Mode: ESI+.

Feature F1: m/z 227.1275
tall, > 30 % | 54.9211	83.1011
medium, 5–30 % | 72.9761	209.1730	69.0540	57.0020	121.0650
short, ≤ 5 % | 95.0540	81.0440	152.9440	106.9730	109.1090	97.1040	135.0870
Tentative composition C12H19O4+. A better scan would help confirm this. Some main peaks are unassigned, so the spectrum may be mixed. tR 44.7 min.

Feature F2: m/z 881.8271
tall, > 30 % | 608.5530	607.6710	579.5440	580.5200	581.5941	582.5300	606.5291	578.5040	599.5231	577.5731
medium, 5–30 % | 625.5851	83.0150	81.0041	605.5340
Tentative composition C54H109N2O6+. Another ion of the same compound would help confirm this. tR 44.7 min.

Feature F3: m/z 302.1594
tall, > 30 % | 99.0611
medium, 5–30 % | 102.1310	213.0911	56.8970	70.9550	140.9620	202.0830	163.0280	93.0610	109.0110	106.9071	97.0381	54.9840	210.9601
Tentative composition C14H24NO6+. A better scan would help confirm this. Some main peaks are unassigned, so the spectrum may be mixed. tR 44.7 min.

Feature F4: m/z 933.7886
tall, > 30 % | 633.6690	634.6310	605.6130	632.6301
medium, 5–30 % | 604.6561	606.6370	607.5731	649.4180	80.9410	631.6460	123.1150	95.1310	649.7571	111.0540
Tentative composition C59H106NaO6+. Another ion of the same compound would help confirm this. tR 44.7 min.

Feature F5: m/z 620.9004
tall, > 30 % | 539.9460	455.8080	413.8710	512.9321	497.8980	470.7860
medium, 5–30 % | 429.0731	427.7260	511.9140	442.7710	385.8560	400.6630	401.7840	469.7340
Likely inorganic or metal-containing ion. tR 44.7 min.

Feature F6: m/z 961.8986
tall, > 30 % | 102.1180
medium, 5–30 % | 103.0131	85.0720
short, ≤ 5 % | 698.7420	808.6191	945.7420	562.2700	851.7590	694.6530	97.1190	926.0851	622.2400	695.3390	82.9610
Tentative composition C61H118NO6+. The selected precursor is its M+1 isotope peak. tR 44.7 min.

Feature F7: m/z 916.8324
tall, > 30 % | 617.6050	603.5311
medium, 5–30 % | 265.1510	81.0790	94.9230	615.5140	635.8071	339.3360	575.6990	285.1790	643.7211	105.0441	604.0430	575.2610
Composition C58H110NO6+; not identified further. tR 44.7 min.

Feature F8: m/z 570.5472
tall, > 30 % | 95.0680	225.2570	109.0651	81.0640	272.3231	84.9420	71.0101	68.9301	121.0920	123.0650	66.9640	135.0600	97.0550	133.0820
Unknown. tR 44.7 min.

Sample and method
Organism: Homo sapiens
MS platform: Orbitrap Eclipse
Method: MS/MS in quadrupole linear ion trap
Material: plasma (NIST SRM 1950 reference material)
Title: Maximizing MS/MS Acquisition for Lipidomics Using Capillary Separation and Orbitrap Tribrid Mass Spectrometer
